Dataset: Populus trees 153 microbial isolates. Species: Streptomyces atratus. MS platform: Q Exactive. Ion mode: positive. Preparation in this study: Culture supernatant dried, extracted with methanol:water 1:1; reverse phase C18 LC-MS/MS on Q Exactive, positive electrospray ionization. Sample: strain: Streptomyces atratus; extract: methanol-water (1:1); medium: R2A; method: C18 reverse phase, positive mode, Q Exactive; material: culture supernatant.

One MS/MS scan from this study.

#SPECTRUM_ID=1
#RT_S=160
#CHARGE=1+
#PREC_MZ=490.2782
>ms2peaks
[103.039:39] "C4H7O3+"
[133.086:28] "C6H13O3+"
[216.123:23] "C10H18NO4+"
[222.149:15] "C13H20NO2+"
[224.165:9] "C13H22NO2+"
[229.155:15] "C11H21N2O3+"
[247.144:11] "C14H19N2O2+"
[328.223:9] "C16H30N3O4+"
[406.234:100] "C21H32N3O5+"
[407.160:13]
[407.237:16]
[436.245:28] "C22H34N3O6+"
[447.272:9] "C21H39N2O8+"
[454.255:45] "C22H36N3O7+"
Annotation: Tentative composition C22H40N3O9+. A better scan would help confirm this.
